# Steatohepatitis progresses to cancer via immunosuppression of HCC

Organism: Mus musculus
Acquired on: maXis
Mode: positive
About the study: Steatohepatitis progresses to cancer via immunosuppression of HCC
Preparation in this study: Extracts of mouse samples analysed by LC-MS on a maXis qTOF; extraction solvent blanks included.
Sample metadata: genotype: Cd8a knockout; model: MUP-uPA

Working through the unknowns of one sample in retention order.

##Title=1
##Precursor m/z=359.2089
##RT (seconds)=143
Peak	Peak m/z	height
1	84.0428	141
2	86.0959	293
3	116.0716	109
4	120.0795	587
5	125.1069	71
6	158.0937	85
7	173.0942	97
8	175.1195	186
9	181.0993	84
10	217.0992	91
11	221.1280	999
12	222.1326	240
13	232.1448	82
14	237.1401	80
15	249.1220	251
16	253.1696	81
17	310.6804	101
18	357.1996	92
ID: Small ions: 125.1069 C7H13N2+, 116.0716 C5H10NO2+, 86.0959 C5H12N+. Possible markers: 86.0959 (leucine or isoleucine immonium).

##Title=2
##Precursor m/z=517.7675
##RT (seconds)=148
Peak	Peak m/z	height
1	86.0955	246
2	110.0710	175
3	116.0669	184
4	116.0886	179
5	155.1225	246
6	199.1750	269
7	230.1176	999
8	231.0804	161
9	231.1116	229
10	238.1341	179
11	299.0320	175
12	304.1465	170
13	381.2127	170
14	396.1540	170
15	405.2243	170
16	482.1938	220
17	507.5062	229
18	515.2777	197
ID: Small ions: 110.0710 C5H8N3+, 86.0955 C5H12N+. Possible markers: 110.0710 (histidine immonium), 86.0955 (leucine or isoleucine immonium).

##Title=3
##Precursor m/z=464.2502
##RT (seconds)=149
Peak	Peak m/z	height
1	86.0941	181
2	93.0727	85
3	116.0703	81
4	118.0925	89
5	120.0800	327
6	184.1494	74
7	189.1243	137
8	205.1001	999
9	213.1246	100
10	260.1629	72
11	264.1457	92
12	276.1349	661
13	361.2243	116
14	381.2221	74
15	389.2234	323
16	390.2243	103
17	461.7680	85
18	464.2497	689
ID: Ion formula probably C22H34N5O6+.

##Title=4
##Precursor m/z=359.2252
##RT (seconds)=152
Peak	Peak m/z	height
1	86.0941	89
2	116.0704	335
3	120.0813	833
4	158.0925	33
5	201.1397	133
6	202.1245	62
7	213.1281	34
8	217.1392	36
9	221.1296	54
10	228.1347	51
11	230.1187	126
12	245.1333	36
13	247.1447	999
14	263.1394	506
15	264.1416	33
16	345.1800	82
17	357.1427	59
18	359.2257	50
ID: Small ions: 120.0813 C8H10N+, 116.0704 C5H10NO2+. Possible markers: 120.0813 (phenylalanine immonium).

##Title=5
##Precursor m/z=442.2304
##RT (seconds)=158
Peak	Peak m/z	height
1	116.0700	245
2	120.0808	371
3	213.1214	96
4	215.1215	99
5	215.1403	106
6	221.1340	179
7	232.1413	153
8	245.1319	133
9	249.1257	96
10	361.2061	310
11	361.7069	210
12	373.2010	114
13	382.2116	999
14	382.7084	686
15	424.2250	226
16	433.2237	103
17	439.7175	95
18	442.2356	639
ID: Small ions: 120.0808 C8H10N+, 116.0700 C5H10NO2+. Possible markers: 120.0808 (phenylalanine immonium).

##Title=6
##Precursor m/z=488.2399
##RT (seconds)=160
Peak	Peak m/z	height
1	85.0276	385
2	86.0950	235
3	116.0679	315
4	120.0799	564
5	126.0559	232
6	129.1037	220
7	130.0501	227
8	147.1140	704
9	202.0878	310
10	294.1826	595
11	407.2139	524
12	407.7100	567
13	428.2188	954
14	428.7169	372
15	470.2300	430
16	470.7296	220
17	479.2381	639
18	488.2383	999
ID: Mass differences fit H2O to 470.2300, C2H4O2 to 428.2188. Small ions: 130.0501 C5H8NO3+, 126.0559 C6H8NO2+.

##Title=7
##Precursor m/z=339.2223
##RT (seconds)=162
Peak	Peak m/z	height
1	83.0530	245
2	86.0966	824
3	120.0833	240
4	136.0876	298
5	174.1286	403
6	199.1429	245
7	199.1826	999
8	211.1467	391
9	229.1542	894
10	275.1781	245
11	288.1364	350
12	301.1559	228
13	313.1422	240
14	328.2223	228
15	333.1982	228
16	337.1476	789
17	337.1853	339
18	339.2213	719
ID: Small ions: 174.1286 C12H16N+, 86.0966 C5H12N+. Possible markers: 86.0966 (leucine or isoleucine immonium).

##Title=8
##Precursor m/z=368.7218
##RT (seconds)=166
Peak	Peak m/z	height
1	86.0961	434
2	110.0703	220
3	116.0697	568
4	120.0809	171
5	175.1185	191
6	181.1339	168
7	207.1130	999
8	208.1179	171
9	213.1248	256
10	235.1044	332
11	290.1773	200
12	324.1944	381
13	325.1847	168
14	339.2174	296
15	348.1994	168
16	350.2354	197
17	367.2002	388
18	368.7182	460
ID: Small ions: 120.0809 C8H10N+, 116.0697 C5H10NO2+, 86.0961 C5H12N+. Possible markers: 120.0809 (phenylalanine immonium), 86.0961 (leucine or isoleucine immonium).

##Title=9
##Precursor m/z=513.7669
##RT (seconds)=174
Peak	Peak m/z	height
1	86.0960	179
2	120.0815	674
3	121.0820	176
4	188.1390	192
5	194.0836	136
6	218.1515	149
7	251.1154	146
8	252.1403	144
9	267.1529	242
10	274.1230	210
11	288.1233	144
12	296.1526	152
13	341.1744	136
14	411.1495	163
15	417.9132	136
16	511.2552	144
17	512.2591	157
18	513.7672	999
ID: Small ions: 120.0815 C8H10N+, 86.0960 C5H12N+. Possible markers: 120.0815 (phenylalanine immonium), 86.0960 (leucine or isoleucine immonium).

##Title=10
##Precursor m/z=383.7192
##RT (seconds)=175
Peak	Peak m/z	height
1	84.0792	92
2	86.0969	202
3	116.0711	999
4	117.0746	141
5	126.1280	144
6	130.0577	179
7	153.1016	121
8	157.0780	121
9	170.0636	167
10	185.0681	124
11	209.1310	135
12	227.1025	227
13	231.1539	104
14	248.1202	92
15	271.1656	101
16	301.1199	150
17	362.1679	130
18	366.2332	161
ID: Small ions: 126.1280 C8H16N+, 116.0711 C5H10NO2+, 86.0969 C5H12N+. Possible markers: 86.0969 (leucine or isoleucine immonium).

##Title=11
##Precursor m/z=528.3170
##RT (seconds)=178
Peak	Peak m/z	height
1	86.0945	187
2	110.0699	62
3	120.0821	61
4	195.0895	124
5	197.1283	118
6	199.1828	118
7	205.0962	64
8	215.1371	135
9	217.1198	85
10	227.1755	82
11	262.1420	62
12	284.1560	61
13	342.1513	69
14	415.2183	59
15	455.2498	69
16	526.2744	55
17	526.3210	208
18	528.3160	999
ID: Not annotated.

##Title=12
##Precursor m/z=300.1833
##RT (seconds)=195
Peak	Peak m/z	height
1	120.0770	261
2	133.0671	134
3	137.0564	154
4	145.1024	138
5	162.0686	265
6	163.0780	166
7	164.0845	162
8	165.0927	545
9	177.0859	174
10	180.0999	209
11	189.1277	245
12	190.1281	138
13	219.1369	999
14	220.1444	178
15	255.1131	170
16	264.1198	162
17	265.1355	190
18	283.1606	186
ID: Ion formula probably C15H26NO5+. A better scan would help confirm this.

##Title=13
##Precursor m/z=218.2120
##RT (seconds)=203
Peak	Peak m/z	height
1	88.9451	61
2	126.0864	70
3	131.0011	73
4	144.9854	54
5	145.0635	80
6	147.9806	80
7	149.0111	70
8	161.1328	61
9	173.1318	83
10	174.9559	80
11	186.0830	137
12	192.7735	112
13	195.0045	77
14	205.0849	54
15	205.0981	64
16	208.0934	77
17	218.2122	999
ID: Ion formula probably C12H28NO2+.

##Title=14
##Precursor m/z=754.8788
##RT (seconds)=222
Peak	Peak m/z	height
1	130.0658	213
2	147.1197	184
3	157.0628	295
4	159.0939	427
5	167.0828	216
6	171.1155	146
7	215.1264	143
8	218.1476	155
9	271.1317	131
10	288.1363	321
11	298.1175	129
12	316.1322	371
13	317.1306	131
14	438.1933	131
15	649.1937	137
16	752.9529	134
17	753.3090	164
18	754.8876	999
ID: Small ions: 130.0658 C9H8N+. Possible markers: 130.0658 (indole methylene).

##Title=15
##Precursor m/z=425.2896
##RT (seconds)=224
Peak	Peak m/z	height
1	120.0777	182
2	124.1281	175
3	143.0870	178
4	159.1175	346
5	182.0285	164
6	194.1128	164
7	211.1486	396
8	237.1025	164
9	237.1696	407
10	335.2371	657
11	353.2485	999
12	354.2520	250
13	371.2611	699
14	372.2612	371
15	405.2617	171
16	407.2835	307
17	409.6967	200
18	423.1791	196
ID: Ion formula C24H41O6+; adduct and structure open. A better scan would help confirm this.

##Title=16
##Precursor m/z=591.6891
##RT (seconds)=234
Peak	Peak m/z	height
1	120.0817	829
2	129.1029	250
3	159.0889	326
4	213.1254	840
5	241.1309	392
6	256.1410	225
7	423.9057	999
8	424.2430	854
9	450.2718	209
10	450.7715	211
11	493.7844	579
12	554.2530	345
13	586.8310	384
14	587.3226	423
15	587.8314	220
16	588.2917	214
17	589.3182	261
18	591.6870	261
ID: Small ions: 129.1029 C6H13N2O+, 120.0817 C8H10N+. Possible markers: 120.0817 (phenylalanine immonium).

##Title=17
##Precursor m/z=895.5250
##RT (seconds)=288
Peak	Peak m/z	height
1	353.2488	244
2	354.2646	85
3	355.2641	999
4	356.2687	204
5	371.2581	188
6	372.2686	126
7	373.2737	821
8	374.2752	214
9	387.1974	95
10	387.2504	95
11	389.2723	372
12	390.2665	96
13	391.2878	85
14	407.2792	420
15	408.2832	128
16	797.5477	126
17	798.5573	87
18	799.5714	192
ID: Mass differences fit H3PO4 to 797.5477.

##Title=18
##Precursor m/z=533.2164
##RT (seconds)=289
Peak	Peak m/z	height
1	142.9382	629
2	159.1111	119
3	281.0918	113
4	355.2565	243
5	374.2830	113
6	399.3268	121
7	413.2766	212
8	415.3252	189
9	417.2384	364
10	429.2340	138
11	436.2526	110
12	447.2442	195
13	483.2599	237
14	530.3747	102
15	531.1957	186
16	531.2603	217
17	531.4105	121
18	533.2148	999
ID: No annotation.

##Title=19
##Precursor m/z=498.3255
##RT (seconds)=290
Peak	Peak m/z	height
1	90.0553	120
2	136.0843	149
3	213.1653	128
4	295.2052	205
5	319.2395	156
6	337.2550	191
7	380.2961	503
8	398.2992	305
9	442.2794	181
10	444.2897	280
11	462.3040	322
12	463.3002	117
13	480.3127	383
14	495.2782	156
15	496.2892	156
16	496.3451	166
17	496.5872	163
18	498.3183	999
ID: Mass differences fit H2O to 480.3127, 2 H2O to 462.3040. Small ions: 90.0553 C3H8NO2+.

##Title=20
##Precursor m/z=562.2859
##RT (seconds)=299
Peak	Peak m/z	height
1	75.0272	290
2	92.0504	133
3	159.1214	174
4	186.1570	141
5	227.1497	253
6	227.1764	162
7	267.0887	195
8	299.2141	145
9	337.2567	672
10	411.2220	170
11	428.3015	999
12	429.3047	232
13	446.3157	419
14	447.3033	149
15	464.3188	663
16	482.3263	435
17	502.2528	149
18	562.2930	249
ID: Mass differences fit SO3 to 482.3263. Small ions: 92.0504 C6H6N+.

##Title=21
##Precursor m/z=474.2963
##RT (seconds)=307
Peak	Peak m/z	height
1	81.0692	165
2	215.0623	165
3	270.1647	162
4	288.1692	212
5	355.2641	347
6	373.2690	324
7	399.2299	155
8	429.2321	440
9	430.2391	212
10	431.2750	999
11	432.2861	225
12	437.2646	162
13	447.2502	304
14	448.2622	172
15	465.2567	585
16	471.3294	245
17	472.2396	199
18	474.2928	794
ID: Mass differences fit C2H2O to 432.2861.

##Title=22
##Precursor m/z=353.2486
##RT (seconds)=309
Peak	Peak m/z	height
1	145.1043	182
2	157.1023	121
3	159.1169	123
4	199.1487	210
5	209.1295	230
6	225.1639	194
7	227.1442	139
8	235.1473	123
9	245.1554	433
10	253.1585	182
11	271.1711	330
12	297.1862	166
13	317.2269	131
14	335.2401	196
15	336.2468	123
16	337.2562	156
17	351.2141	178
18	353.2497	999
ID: Mass differences fit 2 H2O to 317.2269, C4H8 to 297.1862. Ion formula probably C24H33O2+. Possibly formed in the source.

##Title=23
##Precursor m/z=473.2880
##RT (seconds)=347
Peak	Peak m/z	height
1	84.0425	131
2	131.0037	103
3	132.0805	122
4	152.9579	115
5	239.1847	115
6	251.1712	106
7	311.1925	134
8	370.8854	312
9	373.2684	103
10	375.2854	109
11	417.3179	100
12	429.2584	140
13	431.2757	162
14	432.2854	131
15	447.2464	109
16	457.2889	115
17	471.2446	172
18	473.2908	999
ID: Mass differences fit C2H2O to 431.2757. Ion formula C26H42NaO6+; adduct and structure open. Another ion of the same compound would help confirm this.

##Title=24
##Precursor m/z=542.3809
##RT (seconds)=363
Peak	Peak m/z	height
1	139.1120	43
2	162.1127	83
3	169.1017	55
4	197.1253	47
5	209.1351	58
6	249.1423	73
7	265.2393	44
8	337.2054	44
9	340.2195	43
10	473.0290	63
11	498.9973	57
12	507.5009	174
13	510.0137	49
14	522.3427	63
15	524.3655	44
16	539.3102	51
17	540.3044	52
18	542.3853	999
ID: Small ions: 169.1017 C13H13+.

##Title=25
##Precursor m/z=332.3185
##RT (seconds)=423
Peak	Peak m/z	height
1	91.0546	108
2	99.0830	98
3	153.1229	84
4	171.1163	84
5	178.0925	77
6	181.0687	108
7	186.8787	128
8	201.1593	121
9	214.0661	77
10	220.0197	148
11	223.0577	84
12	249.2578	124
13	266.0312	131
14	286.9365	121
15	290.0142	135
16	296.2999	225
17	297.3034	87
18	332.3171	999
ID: Ion formula probably C19H42NO3+. A better scan would help confirm this.
